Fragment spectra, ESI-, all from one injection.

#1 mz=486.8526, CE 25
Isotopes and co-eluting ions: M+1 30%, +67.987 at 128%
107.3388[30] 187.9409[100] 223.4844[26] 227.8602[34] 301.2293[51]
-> Likely inorganic or metal-containing ion. This scan alone may not settle the call. Estimated probability 0.78. Retention 1145 s.

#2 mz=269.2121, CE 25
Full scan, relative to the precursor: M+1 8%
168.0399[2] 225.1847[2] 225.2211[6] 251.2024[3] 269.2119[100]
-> Composition C16H29O3-; not identified further. Retention 1135 s.

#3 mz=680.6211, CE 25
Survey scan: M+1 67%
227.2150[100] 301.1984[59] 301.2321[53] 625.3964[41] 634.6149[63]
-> Ion formula probably C42H82NO5-. Some main peaks are unassigned, so the spectrum may be mixed. Retention 1129 s.

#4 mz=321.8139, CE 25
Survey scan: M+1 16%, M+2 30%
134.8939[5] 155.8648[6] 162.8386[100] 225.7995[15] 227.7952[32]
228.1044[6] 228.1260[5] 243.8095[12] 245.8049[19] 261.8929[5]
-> Likely inorganic or metal-containing ion. Estimated probability 0.80. Retention 1156 s.

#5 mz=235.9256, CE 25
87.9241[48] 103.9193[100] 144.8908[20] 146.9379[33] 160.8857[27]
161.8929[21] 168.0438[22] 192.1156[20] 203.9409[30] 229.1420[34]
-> Likely inorganic or metal-containing ion. Estimated probability 0.80. The spectrum may be mixed. Retention 1131 s.

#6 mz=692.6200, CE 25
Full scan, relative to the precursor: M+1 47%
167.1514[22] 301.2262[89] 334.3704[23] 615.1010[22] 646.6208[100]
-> Ion formula probably C43H82NO5-. Retention 1137 s.

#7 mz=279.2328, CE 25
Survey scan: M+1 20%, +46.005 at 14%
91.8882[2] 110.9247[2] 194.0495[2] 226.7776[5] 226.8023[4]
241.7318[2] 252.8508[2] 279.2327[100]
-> Ion formula probably C18H31O2-. This scan alone may not settle the call. Retention 1152 s.

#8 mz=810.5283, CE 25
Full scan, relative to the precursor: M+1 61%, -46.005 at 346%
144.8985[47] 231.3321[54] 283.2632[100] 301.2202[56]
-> Composition C44H77NO10P-; not identified further. This scan alone may not settle the call. Retention 1147 s.

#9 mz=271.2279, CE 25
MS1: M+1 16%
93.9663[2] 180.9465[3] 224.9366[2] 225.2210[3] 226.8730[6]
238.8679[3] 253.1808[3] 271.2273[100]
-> Ion formula probably C16H31O3-. Retention 1149 s.

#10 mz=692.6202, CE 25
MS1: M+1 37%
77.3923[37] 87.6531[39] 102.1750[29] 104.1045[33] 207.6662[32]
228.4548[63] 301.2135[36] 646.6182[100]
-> Ion formula probably C43H82NO5-. Some main peaks are unassigned, so the spectrum may be mixed. Retention 1144 s.

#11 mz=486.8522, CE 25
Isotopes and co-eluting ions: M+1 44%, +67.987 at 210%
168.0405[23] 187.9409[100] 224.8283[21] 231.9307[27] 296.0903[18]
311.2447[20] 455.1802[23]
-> Likely inorganic or metal-containing ion. This scan alone may not settle the call. Estimated probability 0.78. Retention 1129 s.

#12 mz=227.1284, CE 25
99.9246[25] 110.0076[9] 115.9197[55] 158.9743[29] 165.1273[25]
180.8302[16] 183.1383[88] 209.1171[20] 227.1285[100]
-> Losses from the precursor: CO2 to 183.1383. The spectrum may be mixed. Retention 1133 s.

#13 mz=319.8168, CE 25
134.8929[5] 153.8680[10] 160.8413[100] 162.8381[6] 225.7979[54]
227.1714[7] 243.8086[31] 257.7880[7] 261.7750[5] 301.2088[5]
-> Likely inorganic or metal-containing ion. Estimated probability 0.80. Retention 1136 s.

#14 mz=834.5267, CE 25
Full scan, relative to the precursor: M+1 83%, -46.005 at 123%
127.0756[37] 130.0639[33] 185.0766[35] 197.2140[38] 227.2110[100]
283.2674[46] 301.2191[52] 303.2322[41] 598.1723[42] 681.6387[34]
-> Ion formula probably C46H77NO10P-. This scan alone may not settle the call. Some main peaks are unassigned, so the spectrum may be mixed. Retention 1154 s.

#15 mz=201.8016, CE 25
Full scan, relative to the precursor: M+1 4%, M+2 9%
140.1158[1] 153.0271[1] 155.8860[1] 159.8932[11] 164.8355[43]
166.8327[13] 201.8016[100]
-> Likely inorganic or metal-containing ion. Estimated probability 0.80. Retention 1144 s.

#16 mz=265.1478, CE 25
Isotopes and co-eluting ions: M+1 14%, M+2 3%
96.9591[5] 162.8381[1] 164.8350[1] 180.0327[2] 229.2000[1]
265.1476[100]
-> Ion formula probably C12H25O4S-. Estimated probability 0.51. Retention 1132 s.
Fragment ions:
  m/z 96.9591 HO4S-
  m/z 265.1476 precursor
Ranked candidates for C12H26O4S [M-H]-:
  Dodecyl sulfate, CCCCCCCCCCCCOS(=O)(=O)O: 0.30
  other: 0.70

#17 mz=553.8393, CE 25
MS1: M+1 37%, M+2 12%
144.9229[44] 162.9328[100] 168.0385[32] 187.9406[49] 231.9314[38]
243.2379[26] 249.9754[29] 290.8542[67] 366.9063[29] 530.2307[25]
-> Likely inorganic or metal-containing ion. Estimated probability 0.80. Retention 1145 s.

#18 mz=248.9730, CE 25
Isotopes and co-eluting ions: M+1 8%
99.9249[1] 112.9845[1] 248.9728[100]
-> Likely inorganic or metal-containing ion. This scan alone may not settle the call. Estimated probability 0.78. Retention 1132 s.

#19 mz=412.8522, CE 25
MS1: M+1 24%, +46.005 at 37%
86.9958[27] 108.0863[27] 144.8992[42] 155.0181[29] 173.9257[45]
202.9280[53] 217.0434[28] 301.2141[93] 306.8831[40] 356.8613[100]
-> Likely inorganic or metal-containing ion. Estimated probability 0.80. Retention 1154 s.

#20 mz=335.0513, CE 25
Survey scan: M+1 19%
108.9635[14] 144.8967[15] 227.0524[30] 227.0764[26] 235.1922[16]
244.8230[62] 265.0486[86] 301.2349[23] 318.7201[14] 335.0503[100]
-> Composition C15H9F6O2-; not identified further. This scan alone may not settle the call. Some main peaks are unassigned, so the spectrum may be mixed. Retention 1147 s.

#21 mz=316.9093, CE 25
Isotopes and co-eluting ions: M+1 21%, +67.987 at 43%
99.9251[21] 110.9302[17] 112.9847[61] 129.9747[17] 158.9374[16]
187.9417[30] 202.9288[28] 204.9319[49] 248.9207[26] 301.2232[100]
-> Likely inorganic or metal-containing ion. Estimated probability 0.80. Retention 1148 s.

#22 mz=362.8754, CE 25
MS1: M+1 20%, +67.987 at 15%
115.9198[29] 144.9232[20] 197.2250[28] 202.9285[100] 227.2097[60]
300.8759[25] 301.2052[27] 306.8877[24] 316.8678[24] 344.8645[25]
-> Likely inorganic or metal-containing ion. Estimated probability 0.65. Retention 1144 s.

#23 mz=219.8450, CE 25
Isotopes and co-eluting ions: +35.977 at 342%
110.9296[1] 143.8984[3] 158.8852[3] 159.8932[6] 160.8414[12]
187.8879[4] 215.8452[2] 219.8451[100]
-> Likely inorganic or metal-containing ion. Estimated probability 0.80. Retention 1149 s.

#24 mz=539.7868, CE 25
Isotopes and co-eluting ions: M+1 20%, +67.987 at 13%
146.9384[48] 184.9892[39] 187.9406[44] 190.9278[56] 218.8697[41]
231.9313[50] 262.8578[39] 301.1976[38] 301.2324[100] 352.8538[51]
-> Likely inorganic or metal-containing ion. Estimated probability 0.80. Retention 1149 s.

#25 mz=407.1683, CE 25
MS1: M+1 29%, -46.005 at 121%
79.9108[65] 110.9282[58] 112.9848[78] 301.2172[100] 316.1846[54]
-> Ion formula probably C19H26F3O6-. This ion alone may not settle the call. Some main peaks are unassigned, so the spectrum may be mixed. Retention 1142 s.

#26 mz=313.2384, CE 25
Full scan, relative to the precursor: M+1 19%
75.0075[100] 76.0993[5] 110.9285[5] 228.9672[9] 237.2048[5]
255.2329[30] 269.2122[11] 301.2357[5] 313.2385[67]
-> Ion C18H33O4-, likely [M-H]- of C18H34O4; structure open. Retention 1140 s.

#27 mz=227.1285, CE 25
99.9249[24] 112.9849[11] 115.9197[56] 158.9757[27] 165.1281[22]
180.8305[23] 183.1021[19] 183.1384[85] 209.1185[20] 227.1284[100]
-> Tentatively the lipid FA 12:2;O2 (C12H20O4, [M-H]-). Estimated probability 0.54. The spectrum may be mixed. Retention 1155 s.
Fragment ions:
  m/z 165.1281 C11H17O- (loss of CH2O3)
  m/z 183.1021 C10H15O3- (loss of C2H4O)
  m/z 183.1384 C11H19O2- (loss of CO2)
  m/z 209.1185 C12H17O3- (loss of H2O)
  m/z 227.1284 precursor

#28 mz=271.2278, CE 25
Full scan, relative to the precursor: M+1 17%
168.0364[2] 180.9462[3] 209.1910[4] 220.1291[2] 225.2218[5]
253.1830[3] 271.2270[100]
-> Composition C16H31O3-; not identified further. Retention 1128 s.

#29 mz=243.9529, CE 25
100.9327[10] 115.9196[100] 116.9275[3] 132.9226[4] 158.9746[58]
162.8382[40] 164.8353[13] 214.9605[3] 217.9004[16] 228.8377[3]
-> Likely inorganic or metal-containing ion. Estimated probability 0.80. Retention 1147 s.

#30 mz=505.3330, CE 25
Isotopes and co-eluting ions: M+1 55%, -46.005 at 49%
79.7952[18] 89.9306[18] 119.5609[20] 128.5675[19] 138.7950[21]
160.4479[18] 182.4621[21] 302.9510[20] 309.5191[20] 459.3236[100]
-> Ion formula probably C33H45O4-. This scan alone may not settle the call. Some main peaks are unassigned, so the spectrum may be mixed. Retention 1135 s.

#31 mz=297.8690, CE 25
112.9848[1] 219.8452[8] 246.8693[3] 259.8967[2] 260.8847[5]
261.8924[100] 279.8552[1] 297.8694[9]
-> Likely inorganic or metal-containing ion. Estimated probability 0.80. Retention 1155 s.

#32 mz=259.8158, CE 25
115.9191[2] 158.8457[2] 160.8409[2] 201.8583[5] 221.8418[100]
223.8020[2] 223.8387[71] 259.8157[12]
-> Likely inorganic or metal-containing ion. Estimated probability 0.80. Retention 1128 s.

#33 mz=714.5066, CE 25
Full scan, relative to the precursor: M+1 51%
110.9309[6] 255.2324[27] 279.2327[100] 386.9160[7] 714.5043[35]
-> Probably PE 34:2, C39H74NO8P, as [M-H]-. Estimated probability 0.72. Retention 1133 s.
Fragment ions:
  m/z 255.2324 C16H31O2-
  m/z 279.2327 C18H31O2-
  m/z 714.5043 precursor

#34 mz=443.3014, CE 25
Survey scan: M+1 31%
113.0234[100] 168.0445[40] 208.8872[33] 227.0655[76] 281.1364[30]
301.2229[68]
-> Ion formula probably C24H43O7-. This scan alone may not settle the call. Retention 1139 s.

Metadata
MS platform: Thermo Q Exactive Plus Orbitrap
Run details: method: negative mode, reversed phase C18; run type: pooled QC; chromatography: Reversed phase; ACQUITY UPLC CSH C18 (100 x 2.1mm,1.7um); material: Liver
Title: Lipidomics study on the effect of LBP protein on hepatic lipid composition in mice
